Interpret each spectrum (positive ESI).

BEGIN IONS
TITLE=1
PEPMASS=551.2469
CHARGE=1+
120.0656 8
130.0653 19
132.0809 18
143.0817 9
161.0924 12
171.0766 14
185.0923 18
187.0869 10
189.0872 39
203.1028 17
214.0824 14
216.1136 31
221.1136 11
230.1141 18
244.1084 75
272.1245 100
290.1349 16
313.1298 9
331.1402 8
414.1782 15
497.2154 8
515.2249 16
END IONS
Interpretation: Precursor loses 2 H2O to 515.2249. Assigned ions: 272.1245 C11H18N3O5+, 244.1084 C13H14N3O2+. Tentative composition C24H35N6O9+. Retention time: 1.8 min.

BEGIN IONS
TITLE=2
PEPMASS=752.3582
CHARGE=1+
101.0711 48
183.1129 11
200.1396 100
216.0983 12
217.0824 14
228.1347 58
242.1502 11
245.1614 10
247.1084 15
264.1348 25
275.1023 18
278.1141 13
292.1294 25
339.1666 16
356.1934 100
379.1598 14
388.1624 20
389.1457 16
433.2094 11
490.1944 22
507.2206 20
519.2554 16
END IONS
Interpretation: Small ions: 101.0711 C4H9N2O+. Retention time: 1.8 min.

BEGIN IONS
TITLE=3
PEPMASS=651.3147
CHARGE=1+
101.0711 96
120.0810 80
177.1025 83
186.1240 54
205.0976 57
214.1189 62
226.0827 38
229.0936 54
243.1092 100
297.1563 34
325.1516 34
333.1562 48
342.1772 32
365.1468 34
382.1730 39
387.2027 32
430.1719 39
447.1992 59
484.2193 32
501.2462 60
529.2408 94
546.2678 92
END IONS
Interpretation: Small ions: 120.0810 C8H10N+, 101.0711 C4H9N2O+. Commonly read as 120.0810 (phenylalanine immonium), though other structures fit. Retention time: 1.8 min.

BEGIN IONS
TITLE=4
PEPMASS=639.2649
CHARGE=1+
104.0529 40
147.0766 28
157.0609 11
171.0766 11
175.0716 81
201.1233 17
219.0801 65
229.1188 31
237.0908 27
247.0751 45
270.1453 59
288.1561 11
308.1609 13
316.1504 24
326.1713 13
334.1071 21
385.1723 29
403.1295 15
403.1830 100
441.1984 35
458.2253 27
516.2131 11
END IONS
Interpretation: Small ions: 171.0766 C7H11N2O3+, 157.0609 C6H9N2O3+, 147.0766 C5H11N2O3+. Retention time: 1.9 min.

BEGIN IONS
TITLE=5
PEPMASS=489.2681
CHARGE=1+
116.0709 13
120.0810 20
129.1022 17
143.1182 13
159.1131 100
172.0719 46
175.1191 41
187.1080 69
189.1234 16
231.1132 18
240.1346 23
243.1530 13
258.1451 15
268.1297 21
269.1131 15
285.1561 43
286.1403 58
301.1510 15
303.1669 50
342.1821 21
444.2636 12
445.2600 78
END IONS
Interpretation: Small ions: 172.0719 C6H10N3O3+, 159.1131 C7H15N2O2+, 129.1022 C6H13N2O+, 120.0810 C8H10N+, 116.0709 C5H10NO2+. Commonly read as 120.0810 (phenylalanine immonium), though other structures fit. Retention time: 1.9 min.

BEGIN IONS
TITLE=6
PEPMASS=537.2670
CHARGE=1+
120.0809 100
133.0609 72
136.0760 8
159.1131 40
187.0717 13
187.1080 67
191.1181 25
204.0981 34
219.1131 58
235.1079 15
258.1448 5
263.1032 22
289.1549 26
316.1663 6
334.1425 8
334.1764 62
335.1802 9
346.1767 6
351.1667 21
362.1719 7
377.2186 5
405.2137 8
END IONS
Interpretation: Fragments: 334.1764 C17H24N3O4+, 219.1131 C12H15N2O2+, 187.1080 C8H15N2O3+, 159.1131 C7H15N2O2+, 133.0609 C4H9N2O3+, 120.0809 C8H10N+. Likely formula C24H36N6O8 ([M+H]+, ion C24H37N6O8+). Retention time: 1.9 min.
Ranked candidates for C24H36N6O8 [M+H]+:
CC(NC(=O)C(Cc1ccccc1)NC(=O)C(NC(=O)C(N)CO)C(C)C)C(=O)NC(CC(N)=O)C(=O)O, p=16%
CC(NC(=O)C(Cc1ccccc1)NC(=O)C(CO)NC(=O)C(N)C(C)C)C(=O)NC(CC(N)=O)C(=O)O (in silico), p=5%
CC(NC(=O)C(NC(=O)C(N)CO)C(C)C)C(=O)NC(Cc1ccccc1)C(=O)NC(CC(N)=O)C(=O)O (in silico), p=3%
not listed, p=76%

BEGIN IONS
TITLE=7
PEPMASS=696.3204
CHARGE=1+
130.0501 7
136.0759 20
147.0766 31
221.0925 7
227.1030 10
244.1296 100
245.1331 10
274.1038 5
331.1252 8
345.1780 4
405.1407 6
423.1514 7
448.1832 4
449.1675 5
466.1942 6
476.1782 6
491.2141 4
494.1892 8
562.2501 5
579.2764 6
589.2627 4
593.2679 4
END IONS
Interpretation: Small ions: 147.0766 C5H11N2O3+, 136.0759 C8H10NO+, 130.0501 C5H8NO3+. Commonly read as 136.0759 (tyrosine immonium), though other structures fit. Retention time: 2.0 min.

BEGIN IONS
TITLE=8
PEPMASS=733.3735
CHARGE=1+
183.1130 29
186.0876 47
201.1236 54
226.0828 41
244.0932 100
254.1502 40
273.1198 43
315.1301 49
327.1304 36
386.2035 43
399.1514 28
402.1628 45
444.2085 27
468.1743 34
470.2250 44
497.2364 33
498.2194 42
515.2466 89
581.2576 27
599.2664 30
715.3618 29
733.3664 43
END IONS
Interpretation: Precursor loses H2O to 715.3618. Peaks explained: 244.0932 C9H14N3O5+, 201.1236 C9H17N2O3+. Tentative composition C30H53N8O13+. Retention time: 2.0 min.

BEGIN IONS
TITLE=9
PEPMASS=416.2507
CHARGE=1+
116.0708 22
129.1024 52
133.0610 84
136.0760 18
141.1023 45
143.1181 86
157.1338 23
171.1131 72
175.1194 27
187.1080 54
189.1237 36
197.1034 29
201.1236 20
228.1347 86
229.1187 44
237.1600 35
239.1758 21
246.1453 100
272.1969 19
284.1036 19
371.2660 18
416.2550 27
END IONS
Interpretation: Fragment formulas: 246.1453 C10H20N3O4+, 228.1347 C10H18N3O3+, 143.1181 C7H15N2O+. Tentative composition C18H34N5O6+. Retention time: 2.1 min.
Ranked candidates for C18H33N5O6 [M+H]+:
CC(C)CC(NC(=O)CNC(=O)CNC(=O)C(CC(C)C)NC(=O)CN)C(=O)O, p=19%
not listed, p=81%

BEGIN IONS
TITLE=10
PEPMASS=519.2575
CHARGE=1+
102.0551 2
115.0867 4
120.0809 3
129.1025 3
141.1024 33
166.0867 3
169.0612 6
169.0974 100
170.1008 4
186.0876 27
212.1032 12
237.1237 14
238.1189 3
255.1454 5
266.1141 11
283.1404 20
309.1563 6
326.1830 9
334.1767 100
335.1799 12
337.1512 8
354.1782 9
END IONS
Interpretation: Main product ions: 334.1767 C17H24N3O4+, 169.0974 C8H13N2O2+, 141.1024 C7H13N2O+. Tentative composition C24H35N6O7+. Retention time: 2.2 min.

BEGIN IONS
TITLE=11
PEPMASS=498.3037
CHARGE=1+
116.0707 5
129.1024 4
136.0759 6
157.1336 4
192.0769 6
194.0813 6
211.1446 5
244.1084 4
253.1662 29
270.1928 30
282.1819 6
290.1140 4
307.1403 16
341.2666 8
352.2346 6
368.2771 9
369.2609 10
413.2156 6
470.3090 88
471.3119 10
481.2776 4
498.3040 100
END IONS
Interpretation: Precursor loses CO to 470.3090, C5H7NO3 to 369.2609. Fragment formulas: 470.3090 C21H40N7O5+, 307.1403 C14H19N4O4+, 270.1928 C12H24N5O2+, 253.1662 C12H21N4O2+. Tentative composition C22H40N7O6+. Retention time: 2.3 min.

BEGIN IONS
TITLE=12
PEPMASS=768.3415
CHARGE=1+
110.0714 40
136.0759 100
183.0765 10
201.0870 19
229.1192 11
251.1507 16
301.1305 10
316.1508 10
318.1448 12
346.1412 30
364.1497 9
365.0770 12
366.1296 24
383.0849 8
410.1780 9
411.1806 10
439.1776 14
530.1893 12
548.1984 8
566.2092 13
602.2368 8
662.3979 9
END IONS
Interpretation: Small ions: 136.0759 C8H10NO+, 110.0714 C5H8N3+. Commonly read as 136.0759 (tyrosine immonium), 110.0714 (histidine immonium), though other structures fit. Retention time: 2.3 min.

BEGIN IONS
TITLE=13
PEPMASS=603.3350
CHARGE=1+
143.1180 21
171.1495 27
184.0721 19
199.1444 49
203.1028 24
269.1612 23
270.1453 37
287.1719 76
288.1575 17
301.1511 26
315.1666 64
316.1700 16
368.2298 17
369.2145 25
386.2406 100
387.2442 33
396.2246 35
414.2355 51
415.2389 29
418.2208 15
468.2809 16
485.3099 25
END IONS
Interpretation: Likely formula C26H46N6O10 ([M+H]+, ion C26H47N6O10+). A better scan would help confirm this. Retention time: 2.3 min.

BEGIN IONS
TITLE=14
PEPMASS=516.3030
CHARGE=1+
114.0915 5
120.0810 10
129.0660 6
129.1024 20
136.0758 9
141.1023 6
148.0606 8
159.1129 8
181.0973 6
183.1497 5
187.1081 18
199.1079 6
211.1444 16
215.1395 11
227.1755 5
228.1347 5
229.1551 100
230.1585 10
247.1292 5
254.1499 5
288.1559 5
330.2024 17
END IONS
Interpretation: Assigned ions: 229.1551 C11H21N2O3+, 187.1081 C8H15N2O3+, 129.1024 C6H13N2O+. Likely formula C23H41N5O8 ([M+H]+, ion C23H42N5O8+). Retention time: 2.4 min.

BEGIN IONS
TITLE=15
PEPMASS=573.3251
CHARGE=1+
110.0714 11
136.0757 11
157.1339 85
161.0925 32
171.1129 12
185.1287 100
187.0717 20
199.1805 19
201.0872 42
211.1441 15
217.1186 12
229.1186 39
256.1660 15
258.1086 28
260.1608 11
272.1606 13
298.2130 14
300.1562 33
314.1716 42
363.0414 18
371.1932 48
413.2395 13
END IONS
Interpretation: Fragment formulas: 371.1932 C16H27N4O6+, 314.1716 C14H24N3O5+, 229.1186 C10H17N2O4+, 201.0872 C8H13N2O4+, 185.1287 C9H17N2O2+, 157.1339 C8H17N2O+. Tentative composition C25H45N6O9+. Retention time: 2.5 min.

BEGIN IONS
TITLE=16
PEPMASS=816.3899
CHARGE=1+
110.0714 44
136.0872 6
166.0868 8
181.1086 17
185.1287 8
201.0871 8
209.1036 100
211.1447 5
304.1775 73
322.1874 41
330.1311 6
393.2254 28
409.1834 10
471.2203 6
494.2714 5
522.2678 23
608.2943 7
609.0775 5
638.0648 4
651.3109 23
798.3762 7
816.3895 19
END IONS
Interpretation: Small ions: 166.0868 C9H12NO2+, 136.0872 C7H10N3+, 110.0714 C5H8N3+. Commonly read as 110.0714 (histidine immonium), though other structures fit. Retention time: 2.5 min.

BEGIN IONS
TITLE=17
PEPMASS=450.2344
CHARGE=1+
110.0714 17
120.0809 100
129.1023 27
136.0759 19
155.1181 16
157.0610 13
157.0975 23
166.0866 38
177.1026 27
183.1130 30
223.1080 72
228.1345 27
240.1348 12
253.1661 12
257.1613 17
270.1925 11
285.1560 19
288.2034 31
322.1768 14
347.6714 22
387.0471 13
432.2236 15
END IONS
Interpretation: Precursor loses H2O to 432.2236. Main product ions: 288.2034 C12H26N5O3+, 223.1080 C11H15N2O3+, 166.0866 C9H12NO2+, 120.0809 C8H10N+. Likely formula C21H31N5O6 ([M+H]+, ion C21H32N5O6+). Retention time: 2.5 min.

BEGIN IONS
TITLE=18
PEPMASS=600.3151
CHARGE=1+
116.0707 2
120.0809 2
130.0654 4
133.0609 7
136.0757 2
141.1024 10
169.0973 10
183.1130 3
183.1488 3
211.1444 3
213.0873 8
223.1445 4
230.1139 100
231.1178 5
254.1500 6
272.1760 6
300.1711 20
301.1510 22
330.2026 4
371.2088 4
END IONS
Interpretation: Small ions: 169.0973 C8H13N2O2+, 141.1024 C7H13N2O+. Retention time: 2.5 min.

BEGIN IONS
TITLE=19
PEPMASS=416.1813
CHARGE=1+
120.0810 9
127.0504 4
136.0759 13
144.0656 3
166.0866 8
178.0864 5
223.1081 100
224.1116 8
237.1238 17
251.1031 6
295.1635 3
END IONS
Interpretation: Peaks explained: 251.1031 C12H15N2O4+, 237.1238 C12H17N2O3+, 223.1081 C11H15N2O3+, 166.0866 C9H12NO2+, 136.0759 C8H10NO+, 120.0810 C8H10N+. [M+H]+ of C21H25N3O6; a weak lead is Ser-Tyr-Phe, NC(CO)C(=O)NC(Cc1ccc(O)cc1)C(=O)NC(Cc1ccccc1)C(=O)O or something close to it. Retention time: 2.6 min.
Ranked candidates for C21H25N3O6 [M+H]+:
Ser-Tyr-Phe, NC(CO)C(=O)NC(Cc1ccc(O)cc1)C(=O)NC(Cc1ccccc1)C(=O)O, p=64%
Tyr-Ser-Phe, NC(Cc1ccc(O)cc1)C(=O)NC(CO)C(=O)NC(Cc1ccccc1)C(=O)O, p=7%
Ser-Phe-Tyr, NC(CO)C(=O)NC(Cc1ccccc1)C(=O)NC(Cc1ccc(O)cc1)C(=O)O, p=7%
Phe-Ser-Tyr, NC(Cc1ccccc1)C(=O)NC(CO)C(=O)NC(Cc1ccc(O)cc1)C(=O)O, p=3%
not listed, p=19%

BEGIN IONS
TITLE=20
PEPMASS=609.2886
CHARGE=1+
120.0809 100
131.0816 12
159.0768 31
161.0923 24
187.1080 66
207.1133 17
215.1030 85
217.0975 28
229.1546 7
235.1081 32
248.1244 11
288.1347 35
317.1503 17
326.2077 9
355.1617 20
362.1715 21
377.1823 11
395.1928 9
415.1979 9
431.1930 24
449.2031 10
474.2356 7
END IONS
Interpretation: Small ions: 161.0923 C6H13N2O3+, 159.0768 C6H11N2O3+, 131.0816 C5H11N2O2+, 120.0809 C8H10N+. Commonly read as 120.0809 (phenylalanine immonium), though other structures fit. Candidate ion formulas, none certain: C27H41N6O10+ (score 0.18, explains 100%). Retention time: 2.6 min.

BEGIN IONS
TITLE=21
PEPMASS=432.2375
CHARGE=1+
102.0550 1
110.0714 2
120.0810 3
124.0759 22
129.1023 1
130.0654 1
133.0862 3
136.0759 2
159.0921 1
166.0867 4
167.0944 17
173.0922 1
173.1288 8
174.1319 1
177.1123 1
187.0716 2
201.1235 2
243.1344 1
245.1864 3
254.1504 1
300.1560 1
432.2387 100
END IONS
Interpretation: Small ions: 173.1288 C8H17N2O2+, 166.0867 C9H12NO2+, 133.0862 C6H13O3+, 124.0759 C7H10NO+, 120.0810 C8H10N+. Commonly read as 133.0862 (polyethylene glycol unit), though other structures fit. Retention time: 2.6 min.

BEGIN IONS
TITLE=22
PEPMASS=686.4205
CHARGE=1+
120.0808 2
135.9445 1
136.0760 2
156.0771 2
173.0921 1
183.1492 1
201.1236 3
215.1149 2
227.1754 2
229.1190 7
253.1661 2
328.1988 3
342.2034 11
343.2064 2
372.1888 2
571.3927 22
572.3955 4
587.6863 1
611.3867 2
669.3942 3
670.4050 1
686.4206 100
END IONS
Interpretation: Precursor loses NH3 to 669.3942. Tentative composition C30H56N9O9+. Another ion of the same compound would help confirm this. Retention time: 2.7 min.

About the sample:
Sample origin: Lysobacter sp. YR284
MS platform: Q Exactive
Preparation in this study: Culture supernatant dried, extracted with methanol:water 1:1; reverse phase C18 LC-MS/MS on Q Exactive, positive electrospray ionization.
This injection: strain: Lysobacter sp. YR284; material: culture supernatant; medium: R2A; extract: methanol-water (1:1); method: C18 reverse phase, positive mode, Q Exactive
Data set: Populus trees 153 microbial isolates
